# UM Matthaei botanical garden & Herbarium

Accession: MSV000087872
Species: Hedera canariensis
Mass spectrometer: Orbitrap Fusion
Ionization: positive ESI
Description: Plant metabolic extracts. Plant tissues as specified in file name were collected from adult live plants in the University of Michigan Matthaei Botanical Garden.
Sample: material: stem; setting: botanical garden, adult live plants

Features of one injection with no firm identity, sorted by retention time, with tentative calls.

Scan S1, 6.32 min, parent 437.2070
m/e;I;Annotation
63.040;11;
111.864;12;
134.874;12;
248.131;125;C17H16N2+•
276.126;26;
277.131;18;
280.120;93;C17H16N2O2+•
291.114;15;
335.138;176;C20H19N2O3+
336.145;68;C20H20N2O3+•
337.750;22;
337.784;28;
337.841;21;
363.133;163;C21H19N2O4+
437.206;999;C25H29N2O5+ (precursor)
-> Ion formula probably C25H29N2O5+. This scan alone may not settle the call.

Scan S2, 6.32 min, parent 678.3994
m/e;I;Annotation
95.086;82;C7H11+
109.101;61;C8H13+
139.076;61;C8H11O2+
159.117;83;C12H15+
164.070;619;C9H10NO2+
173.132;95;C13H17+
187.148;73;C14H19+
192.065;131;C10H10NO3+
210.076;999;C10H12NO4+
215.180;82;C16H23+
241.194;73;C18H25+
253.195;124;C19H25+
294.097;114;C14H16NO6+
295.242;83;C22H31+
297.257;77;C22H33+
330.133;71;C18H20NO5+
332.113;76;C17H18NO6+
423.327;82;
624.365;82;
642.376;240;
660.389;599;C40H54NO7+
678.402;215;C40H56NO8+ (precursor)
-> Ion formula probably C40H56NO8+.

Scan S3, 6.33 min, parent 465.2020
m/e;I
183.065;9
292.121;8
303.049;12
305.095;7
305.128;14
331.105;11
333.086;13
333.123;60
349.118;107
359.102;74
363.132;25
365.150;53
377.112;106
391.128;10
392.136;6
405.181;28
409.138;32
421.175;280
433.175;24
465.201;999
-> Tentative formulas, best first: C26H29N2O6+ (75% of fragment height). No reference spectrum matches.

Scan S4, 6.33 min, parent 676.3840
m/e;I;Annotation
164.070;581;C9H10NO2+
173.132;61;C13H17+
192.066;103;C10H10NO3+
199.147;62;C15H19+
201.163;75;C15H21+
210.076;999;C10H12NO4+
213.164;81;C16H21+
215.179;126;C16H23+
227.180;72;C17H23+
245.189;385;C17H25O+
293.225;58;
295.243;64;C22H31+
309.222;65;C22H29O+
311.236;169;C22H31O+
337.746;57;
337.784;86;
421.310;63;C29H41O2+
439.321;59;C29H43O3+
622.349;72;
640.361;132;C40H50NO6+
658.372;368;C40H52NO7+
676.380;294;C40H54NO8+ (precursor)
-> Ion formula probably C40H54NO8+.

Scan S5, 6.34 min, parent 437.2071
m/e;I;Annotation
155.194;11;
247.123;17;C17H15N2+
248.130;196;C17H16N2+•
263.117;19;C17H15N2O+
276.125;29;C18H16N2O+•
277.132;23;
280.120;111;C17H16N2O2+•
303.111;16;
329.097;15;
335.138;156;C20H19N2O3+
336.146;47;C20H20N2O3+•
337.760;26;
337.796;21;
345.710;13;
363.133;124;C21H19N2O4+
409.212;23;C24H29N2O4+
437.206;999;C25H29N2O5+ (precursor)
-> Ion formula probably C25H29N2O5+. This scan alone may not settle the call.

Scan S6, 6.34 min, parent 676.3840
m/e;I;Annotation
95.086;64;C7H11+
145.101;47;C11H13+
147.117;45;C11H15+
164.070;616;C9H10NO2+
173.132;55;C13H17+
185.132;49;C14H17+
187.148;49;C14H19+
192.065;136;C10H10NO3+
194.081;71;C10H12NO3+
210.076;999;C10H12NO4+
213.163;74;C16H21+
215.179;135;C16H23+
227.179;126;C17H23+
245.190;360;C17H25O+
293.226;80;C22H29+
295.243;55;C22H31+
309.222;48;C22H29O+
311.235;148;
439.320;57;C29H43O3+
640.361;142;C40H50NO6+
658.371;319;C40H52NO7+
676.385;227;C40H54NO8+ (precursor)
-> Ion formula probably C40H54NO8+.

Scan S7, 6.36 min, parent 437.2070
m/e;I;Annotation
60.007;15;CH2NO2+
63.930;16;
71.902;15;
248.130;139;C17H16N2+•
280.121;91;C17H16N2O2+•
335.137;110;
336.145;20;
363.132;30;
437.206;999;C25H29N2O5+ (precursor)
-> Ion formula probably C25H29N2O5+. This scan alone may not settle the call.

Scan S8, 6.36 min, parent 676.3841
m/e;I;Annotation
95.086;96;C7H11+
145.101;58;C11H13+
147.117;59;C11H15+
164.070;700;C9H10NO2+
173.132;68;C13H17+
187.148;61;C14H19+
192.065;121;C10H10NO3+
210.076;999;C10H12NO4+
213.164;105;C16H21+
215.179;84;C16H23+
227.179;128;C17H23+
245.190;260;C17H25O+
291.210;69;C22H27+
294.097;67;C14H16NO6+
295.242;66;C22H31+
311.237;137;C22H31O+
313.252;57;C22H33O+
421.308;64;C29H41O2+
439.321;82;C29H43O3+
640.360;170;
658.372;326;C40H52NO7+
676.385;313;C40H54NO8+ (precursor)
-> Ion formula probably C40H54NO8+.

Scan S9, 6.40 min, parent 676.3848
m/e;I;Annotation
120.861;67;
147.116;77;C11H15+
151.025;69;
159.116;93;C12H15+
164.070;701;C9H10NO2+
192.066;174;C10H10NO3+
210.076;999;C10H12NO4+
213.164;98;C16H21+
215.179;169;C16H23+
227.179;104;C17H23+
245.191;334;C17H25O+
293.225;65;
294.097;117;C14H16NO6+
295.241;61;C22H31+
311.236;197;C22H31O+
337.748;155;
337.789;113;
377.283;84;C27H37O+
622.355;77;
640.359;127;
658.370;301;
676.381;280;C40H54NO8+ (precursor)
-> Ion formula probably C40H54NO8+.

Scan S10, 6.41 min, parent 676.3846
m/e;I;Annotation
82.906;51;
93.070;53;C7H9+
95.086;84;C7H11+
114.038;60;
145.101;66;C11H13+
164.070;695;C9H10NO2+
192.065;102;C10H10NO3+
194.081;75;C10H12NO3+
197.131;82;C15H17+
210.076;999;C10H12NO4+
211.148;66;C16H19+
213.163;136;C16H21+
215.179;116;C16H23+
227.180;86;C17H23+
245.190;322;C17H25O+
311.236;154;C22H31O+
470.069;64;
605.502;65;
640.362;170;C40H50NO6+
658.374;515;C40H52NO7+
674.289;67;
676.384;349;C40H54NO8+ (precursor)
-> Ion formula probably C40H54NO8+.

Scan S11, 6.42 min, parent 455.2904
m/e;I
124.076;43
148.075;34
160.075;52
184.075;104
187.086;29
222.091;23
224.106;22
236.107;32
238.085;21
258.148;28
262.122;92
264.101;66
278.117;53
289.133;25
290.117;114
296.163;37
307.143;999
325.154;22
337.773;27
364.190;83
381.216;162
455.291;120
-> Ion formula probably C27H39N2O4+. Much of the strong signal is not assigned to this ion.

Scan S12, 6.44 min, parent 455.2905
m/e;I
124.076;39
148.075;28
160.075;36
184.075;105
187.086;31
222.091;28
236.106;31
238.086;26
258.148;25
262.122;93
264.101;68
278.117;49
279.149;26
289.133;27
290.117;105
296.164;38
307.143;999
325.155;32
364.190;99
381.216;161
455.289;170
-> Ion formula probably C27H39N2O4+. Much of the strong signal is not assigned to this ion.

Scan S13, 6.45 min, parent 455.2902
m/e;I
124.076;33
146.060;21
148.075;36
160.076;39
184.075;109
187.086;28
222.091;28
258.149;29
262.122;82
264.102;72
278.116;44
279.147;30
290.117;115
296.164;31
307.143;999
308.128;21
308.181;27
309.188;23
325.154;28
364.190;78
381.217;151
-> Ion formula probably C27H39N2O4+. Much of the strong signal is not assigned to this ion.

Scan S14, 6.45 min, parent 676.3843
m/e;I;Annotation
95.086;53;C7H11+
107.086;62;C8H11+
109.101;68;C8H13+
164.070;523;C9H10NO2+
173.132;72;C13H17+
192.065;111;C10H10NO3+
210.076;999;C10H12NO4+
215.179;94;C16H23+
227.178;130;
245.190;228;C17H25O+
293.228;72;
309.220;65;C22H29O+
311.236;136;C22H31O+
337.737;117;
337.776;121;
337.829;62;
348.141;65;
403.300;84;C29H39O+
478.320;62;
640.363;143;C40H50NO6+
658.370;352;
676.383;247;C40H54NO8+ (precursor)
-> Ion formula probably C40H54NO8+.

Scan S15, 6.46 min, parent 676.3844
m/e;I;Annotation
145.101;80;C11H13+
147.117;77;C11H15+
164.070;563;C9H10NO2+
173.133;56;C13H17+
192.066;127;C10H10NO3+
194.081;59;C10H12NO3+
201.164;59;C15H21+
210.076;999;C10H12NO4+
213.163;104;C16H21+
215.179;130;C16H23+
227.179;167;C17H23+
245.189;273;C17H25O+
291.211;97;C22H27+
293.226;82;C22H29+
295.241;74;C22H31+
309.220;92;C22H29O+
311.237;148;C22H31O+
439.322;59;
622.353;58;C40H48NO5+
640.358;218;
658.372;381;C40H52NO7+
676.388;269;C40H54NO8+ (precursor)
-> Ion formula probably C40H54NO8+.

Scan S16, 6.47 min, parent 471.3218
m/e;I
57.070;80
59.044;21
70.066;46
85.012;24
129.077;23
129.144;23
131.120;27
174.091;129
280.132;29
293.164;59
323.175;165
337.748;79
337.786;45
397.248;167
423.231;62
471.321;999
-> Ion formula probably C28H43N2O4+. This scan alone may not settle the call.

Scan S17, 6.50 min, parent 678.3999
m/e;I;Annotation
109.101;94;C8H13+
139.076;58;C8H11O2+
164.070;600;C9H10NO2+
173.132;91;C13H17+
187.148;82;C14H19+
192.066;151;C10H10NO3+
210.076;999;C10H12NO4+
215.178;75;C16H23+
229.195;64;C17H25+
239.179;55;C18H23+
241.195;89;C18H25+
243.211;56;C18H27+
253.195;111;C19H25+
293.225;73;
294.096;125;C14H16NO6+
295.242;88;C22H31+
297.256;86;
332.113;84;C17H18NO6+
423.322;76;
642.378;120;C40H52NO6+
660.389;538;C40H54NO7+
678.401;155;C40H56NO8+ (precursor)
-> Ion formula probably C40H56NO8+.

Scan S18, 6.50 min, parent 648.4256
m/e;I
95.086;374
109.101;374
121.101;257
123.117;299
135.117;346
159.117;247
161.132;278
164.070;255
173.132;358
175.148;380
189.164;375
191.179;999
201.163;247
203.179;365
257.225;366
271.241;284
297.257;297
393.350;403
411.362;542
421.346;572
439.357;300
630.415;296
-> Neutral losses: H2O to 630.415. Tentative formulas, best first: C40H58NO6+ (95% of fragment height). If C40H58NO6+: fragment formulas: 630.415 C40H56NO5+, 439.357 C30H47O2+, 421.346 C30H45O+, 411.362 C29H47O+, 393.350 C29H45+, 297.257 C22H33+, 271.241 C20H31+, 257.225 C19H29+, 203.179 C15H23+, 201.163 C15H21+, 191.179 C14H23+, 189.164 C14H21+, 175.148 C13H19+, 173.132 C13H17+, 164.070 C9H10NO2+, 161.132 C12H17+, 159.117 C12H15+, 135.117 C10H15+, 123.117 C9H15+, 121.101 C9H13+, 109.101 C8H13+, 95.086 C7H11+. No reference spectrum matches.

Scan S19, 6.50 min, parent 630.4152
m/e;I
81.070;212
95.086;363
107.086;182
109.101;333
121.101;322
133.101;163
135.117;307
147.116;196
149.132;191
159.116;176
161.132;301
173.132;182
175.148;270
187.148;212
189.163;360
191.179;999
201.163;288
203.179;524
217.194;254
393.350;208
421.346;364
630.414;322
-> Small ions: 173.132 C13H17+, 161.132 C12H17+, 159.116 C12H15+, 149.132 C11H17+, 147.116 C11H15+, 135.117 C10H15+, 133.101 C10H13+, 121.101 C9H13+, 109.101 C8H13+, 107.086 C8H11+, 95.086 C7H11+. Tentative formulas, best first: C40H56NO5+ (96% of fragment height). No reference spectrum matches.

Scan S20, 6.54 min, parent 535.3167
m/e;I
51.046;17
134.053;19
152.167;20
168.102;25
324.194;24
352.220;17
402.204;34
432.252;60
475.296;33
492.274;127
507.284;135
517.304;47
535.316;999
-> Neutral losses: C2H4 to 507.284, C2H4O2 to 475.296. Formula: undetermined. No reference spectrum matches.

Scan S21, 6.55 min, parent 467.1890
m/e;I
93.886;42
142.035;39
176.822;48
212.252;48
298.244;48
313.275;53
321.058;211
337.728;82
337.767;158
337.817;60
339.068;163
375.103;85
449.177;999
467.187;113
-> Tentative formulas, best first: C21H32NaO10+ (43% of fragment height). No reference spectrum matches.

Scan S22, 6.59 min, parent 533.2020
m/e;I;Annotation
85.029;117;C4H5O2+
107.049;75;C7H7O+
161.059;142;C10H9O2+
167.070;999;C9H11O3+
175.075;449;C11H11O2+
187.075;236;C12H11O2+
191.070;117;C11H11O3+
193.085;237;C11H13O3+
199.075;96;C13H11O2+
261.091;53;C18H13O2+
281.117;75;C18H17O3+
289.085;78;C19H13O3+
293.116;40;
309.112;124;C19H17O4+
321.110;194;
322.119;57;
325.143;46;C20H21O4+
326.114;39;
337.728;42;
337.766;80;
341.138;193;C20H21O5+
353.137;318;C21H21O5+
-> [M+H-H2O]+ of C27H34O12; a weak lead is COc1cc(C2Oc3c(OC)cc(C=CCO)cc3C2COC2OC(CO)C(O)C(O)C2O)cc(OC)c1O or something close to it. Likely class: 2-arylbenzofuran flavonoids.
